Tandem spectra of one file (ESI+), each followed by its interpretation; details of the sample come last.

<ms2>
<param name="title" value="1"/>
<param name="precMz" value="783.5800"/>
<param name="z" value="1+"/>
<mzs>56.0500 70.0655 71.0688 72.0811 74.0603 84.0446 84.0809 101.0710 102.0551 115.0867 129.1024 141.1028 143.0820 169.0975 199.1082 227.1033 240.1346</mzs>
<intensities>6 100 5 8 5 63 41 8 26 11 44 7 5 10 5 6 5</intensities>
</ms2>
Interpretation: Fragments with one fitting formula: 169.0975 C8H13N2O2+, 141.1028 C7H13N2O+, 129.1024 C6H13N2O+, 115.0867 C5H11N2O+, 102.0551 C4H8NO2+, 101.0710 C4H9N2O+, 84.0809 C5H10N+, 84.0446 C4H6NO+, 72.0811 C4H10N+, 70.0655 C4H8N+, 56.0500 C3H6N+. Often a marker: 84.0809 (lysine or pipecolate immonium), 84.0446 (glutamate or glutamine fragment), 70.0655 (proline immonium); isomers are possible. tR 3.0 min.

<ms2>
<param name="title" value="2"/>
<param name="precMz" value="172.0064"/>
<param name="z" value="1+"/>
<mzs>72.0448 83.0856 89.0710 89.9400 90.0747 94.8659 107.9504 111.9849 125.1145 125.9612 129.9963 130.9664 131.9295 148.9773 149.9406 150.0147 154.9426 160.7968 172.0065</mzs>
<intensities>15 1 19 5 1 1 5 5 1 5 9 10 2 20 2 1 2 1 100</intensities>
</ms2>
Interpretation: Precursor loses C2H2O to 129.9963, C2H4O2 to 111.9849. tR 1.3 min.

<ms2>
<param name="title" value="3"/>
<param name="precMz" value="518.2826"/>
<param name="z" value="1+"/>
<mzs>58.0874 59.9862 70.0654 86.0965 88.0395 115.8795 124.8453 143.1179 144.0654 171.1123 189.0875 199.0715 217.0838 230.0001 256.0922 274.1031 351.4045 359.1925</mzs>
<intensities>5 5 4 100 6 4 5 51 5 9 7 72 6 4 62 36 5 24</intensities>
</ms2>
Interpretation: Likely formula C22H39N5O9 ([M+H]+, ion C22H40N5O9+). tR 2.8 min.
Peak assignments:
359.1925 C15H27N4O6+
274.1031 C10H16N3O6+
256.0922 C10H14N3O5+
199.0715 C8H11N2O4+
189.0875 C7H13N2O4+
171.1123 C8H15N2O2+
144.0654 C6H10NO3+
143.1179 C7H15N2O+
88.0395 C3H6NO2+
86.0965 C5H12N+
70.0654 C4H8N+

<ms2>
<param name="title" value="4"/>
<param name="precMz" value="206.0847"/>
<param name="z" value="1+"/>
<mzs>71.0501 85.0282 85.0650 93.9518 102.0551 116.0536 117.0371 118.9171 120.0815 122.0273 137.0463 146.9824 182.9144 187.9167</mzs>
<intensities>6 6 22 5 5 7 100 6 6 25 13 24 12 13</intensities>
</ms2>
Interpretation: Likely formula C8H15NO3S ([M+H]+, ion C8H16NO3S+). Likely class: Carboxylic acids and derivatives. tR 0.5 min.
Ranked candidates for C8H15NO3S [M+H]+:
CCC(=O)CCSCC(N)C(=O)O (in silico): 20%
none of these: 80%
Peak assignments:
122.0273 C3H8NO2S+ (loss of C5H8O)
120.0815 C8H10N+ (loss of H6O3S)
117.0371 C5H9OS+ (loss of C3H7NO2)
116.0536 C5H10NS+ (loss of C3H6O3)
102.0551 C4H8NO2+
85.0650 C5H9O+
85.0282 C4H5O2+
71.0501 C4H7O+

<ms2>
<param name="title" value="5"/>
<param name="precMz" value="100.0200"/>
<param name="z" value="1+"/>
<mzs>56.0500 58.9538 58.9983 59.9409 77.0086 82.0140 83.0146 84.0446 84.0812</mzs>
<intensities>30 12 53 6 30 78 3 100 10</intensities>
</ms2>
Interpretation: Not annotated. tR 0.2 min.

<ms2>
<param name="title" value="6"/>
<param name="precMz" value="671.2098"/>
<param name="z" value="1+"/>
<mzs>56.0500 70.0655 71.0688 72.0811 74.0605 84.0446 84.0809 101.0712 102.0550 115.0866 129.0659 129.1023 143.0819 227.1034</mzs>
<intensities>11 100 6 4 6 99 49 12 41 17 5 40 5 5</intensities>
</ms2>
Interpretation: Ranked ion formulas (unconfirmed): C32H35N2O14+ 0.08. Fragments with one fitting formula: 129.1023 C6H13N2O+, 129.0659 C5H9N2O2+, 115.0866 C5H11N2O+, 102.0550 C4H8NO2+, 101.0712 C4H9N2O+, 84.0809 C5H10N+, 84.0446 C4H6NO+, 74.0605 C3H8NO+, 70.0655 C4H8N+, 56.0500 C3H6N+. Often a marker: 84.0809 (lysine or pipecolate immonium), 84.0446 (glutamate or glutamine fragment), 70.0655 (proline immonium); isomers are possible. tR 3.0 min.

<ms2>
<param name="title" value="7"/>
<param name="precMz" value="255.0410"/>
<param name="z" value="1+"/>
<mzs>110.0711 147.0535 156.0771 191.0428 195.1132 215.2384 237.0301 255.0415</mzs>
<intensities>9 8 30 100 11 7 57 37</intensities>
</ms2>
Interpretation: Ion formula probably C8H12N2NaO4S+. tR 0.5 min.
Peak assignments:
255.0415 C8H12N2NaO4S+ precursor
237.0301 C8H10N2NaO3S+ (loss of H2O)
191.0428 C7H8N2NaO3+ (loss of CH4OS)
147.0535 C6H8N2NaO+

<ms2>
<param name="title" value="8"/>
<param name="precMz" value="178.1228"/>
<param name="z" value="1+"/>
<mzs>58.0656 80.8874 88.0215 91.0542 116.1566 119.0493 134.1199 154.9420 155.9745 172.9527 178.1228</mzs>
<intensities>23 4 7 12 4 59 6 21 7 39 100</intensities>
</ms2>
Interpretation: Ion formula probably C11H16NO+. tR 1.9 min.
Ranked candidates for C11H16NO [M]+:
trimethyl(phenacyl)azanium, C[N+](C)(C)CC(=O)c1ccccc1: 10%
(2-formylphenyl)methyl-trimethylazanium, C[N+](C)(C)Cc1ccccc1C=O: 8%
[(E)-2-(4-hydroxyphenyl)ethenyl]-trimethylazanium, C[N+](C)(C)C=Cc1ccc(O)cc1: 8%
trimethyl-(4-methylbenzoyl)azanium, Cc1ccc(C(=O)[N+](C)(C)C)cc1: 4%
none of these: 70%
Peak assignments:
178.1228 C11H16NO+ precursor
119.0493 C8H7O+ (loss of C3H9N)
91.0542 C7H7+ (loss of C4H9NO)
58.0656 C3H8N+

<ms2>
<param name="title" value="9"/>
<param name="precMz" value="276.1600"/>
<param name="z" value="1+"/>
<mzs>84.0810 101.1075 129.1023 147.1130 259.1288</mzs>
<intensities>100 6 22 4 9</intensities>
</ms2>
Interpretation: Ranked ion formulas (unconfirmed): C16H22NO3+ 0.59. The first would be C16H21NO3 as [M+H]+. Fragments with one fitting formula: 84.0810 C5H10N+. Often a marker: 84.0810 (lysine or pipecolate immonium); isomers are possible. tR 3.0 min.

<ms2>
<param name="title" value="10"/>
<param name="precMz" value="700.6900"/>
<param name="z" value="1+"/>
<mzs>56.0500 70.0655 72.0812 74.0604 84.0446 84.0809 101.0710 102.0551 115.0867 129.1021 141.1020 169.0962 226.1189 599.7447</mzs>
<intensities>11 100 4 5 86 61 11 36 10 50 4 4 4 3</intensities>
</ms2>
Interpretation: Fragments with one fitting formula: 129.1021 C6H13N2O+, 115.0867 C5H11N2O+, 102.0551 C4H8NO2+, 101.0710 C4H9N2O+, 84.0809 C5H10N+, 84.0446 C4H6NO+, 74.0604 C3H8NO+, 70.0655 C4H8N+, 56.0500 C3H6N+. Often a marker: 84.0809 (lysine or pipecolate immonium), 84.0446 (glutamate or glutamine fragment), 70.0655 (proline immonium); isomers are possible. tR 3.0 min.

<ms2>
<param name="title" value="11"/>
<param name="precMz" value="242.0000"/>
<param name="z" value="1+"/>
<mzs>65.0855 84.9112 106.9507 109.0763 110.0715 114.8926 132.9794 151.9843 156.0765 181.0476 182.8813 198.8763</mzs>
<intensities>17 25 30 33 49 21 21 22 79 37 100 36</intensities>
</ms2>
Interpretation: No confident match or formula. tR 0.2 min.

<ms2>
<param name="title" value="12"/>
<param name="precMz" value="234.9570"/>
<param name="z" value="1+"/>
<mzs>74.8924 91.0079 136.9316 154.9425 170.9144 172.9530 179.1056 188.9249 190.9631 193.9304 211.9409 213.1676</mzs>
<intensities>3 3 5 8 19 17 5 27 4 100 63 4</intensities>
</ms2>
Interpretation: Likely inorganic or metal-containing ion. tR 0.5 min.

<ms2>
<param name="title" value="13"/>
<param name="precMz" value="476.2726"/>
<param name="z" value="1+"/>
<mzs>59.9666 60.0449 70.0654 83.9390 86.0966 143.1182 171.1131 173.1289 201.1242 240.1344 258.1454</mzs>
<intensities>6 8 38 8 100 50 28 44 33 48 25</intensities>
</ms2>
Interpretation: Ion formula probably C20H38N5O8+. tR 2.6 min.
Peak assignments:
258.1454 C11H20N3O4+
240.1344 C11H18N3O3+
201.1242 C9H17N2O3+
173.1289 C8H17N2O2+
171.1131 C8H15N2O2+
143.1182 C7H15N2O+
86.0966 C5H12N+
70.0654 C4H8N+
60.0449 C2H6NO+

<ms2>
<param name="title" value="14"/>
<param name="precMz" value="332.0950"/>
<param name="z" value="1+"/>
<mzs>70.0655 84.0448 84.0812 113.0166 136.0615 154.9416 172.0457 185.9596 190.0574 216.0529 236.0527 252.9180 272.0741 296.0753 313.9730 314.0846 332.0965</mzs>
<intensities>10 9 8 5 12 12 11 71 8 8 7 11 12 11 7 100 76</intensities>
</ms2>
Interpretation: [M+Na]+ of C11H19NO9; a weak lead is N-acetylneuraminate, CC(=O)NC1C(O)CC(O)(C(=O)O)OC1C(O)C(O)CO or something close to it. Likely class: Organooxygen compounds. tR 0.3 min.
Ranked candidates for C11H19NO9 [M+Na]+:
N-acetylneuraminate, CC(=O)NC1C(O)CC(O)(C(=O)O)OC1C(O)C(O)CO: 40%
CC(=O)N(O)C1C(O)CC(O)(C(=O)O)OC1CC(O)CO: 10%
O=CCNC1C(O)CC(O)(C(=O)O)OC1C(O)C(O)CO: 8%
Aceneuramic acid, CC(=O)NC(C(O)CC(=O)C(=O)O)C(O)C(O)C(O)CO: 6%
CC(=O)NC1CC(O)(C(=O)O)OC(C(O)C(O)CO)C1O: 6%
none of these: 30%
Peak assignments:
332.0965 C11H19NNaO9+ precursor
314.0846 C11H17NNaO8+ (loss of H2O)
272.0741 C9H15NNaO7+ (loss of C2H4O2)
172.0457 C3H10NO7+
136.0615 C4H10NO4+
84.0812 C5H10N+
84.0448 C4H6NO+
70.0655 C4H8N+

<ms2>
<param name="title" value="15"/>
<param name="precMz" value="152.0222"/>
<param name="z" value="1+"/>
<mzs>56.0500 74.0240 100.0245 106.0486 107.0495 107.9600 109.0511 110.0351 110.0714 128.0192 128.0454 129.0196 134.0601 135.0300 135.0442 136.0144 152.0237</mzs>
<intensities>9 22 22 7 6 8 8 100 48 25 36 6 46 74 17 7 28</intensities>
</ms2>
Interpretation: Fragments with one fitting formula: 74.0240 C2H4NO2+. tR 0.3 min.

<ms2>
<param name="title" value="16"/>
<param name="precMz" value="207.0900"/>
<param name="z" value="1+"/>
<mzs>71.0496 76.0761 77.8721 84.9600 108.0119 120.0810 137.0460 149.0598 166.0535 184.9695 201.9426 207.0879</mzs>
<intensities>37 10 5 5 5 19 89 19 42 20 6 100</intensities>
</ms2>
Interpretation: Likely formula C9H10N4O2 ([M+H]+, ion C9H11N4O2+). tR 0.5 min.
Peak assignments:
207.0879 C9H11N4O2+ precursor
137.0460 C5H5N4O+ (loss of C4H6O)
120.0810 C8H10N+ (loss of CHN3O2)
71.0496 C4H7O+

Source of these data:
Organism: Mus musculus
Instrument: Q Exactive
Preparation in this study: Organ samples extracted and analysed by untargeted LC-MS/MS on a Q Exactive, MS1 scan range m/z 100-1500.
Sample: sex: female
Project: ABX 3D Mouse Plates 22-28
Tags: 3DMouse
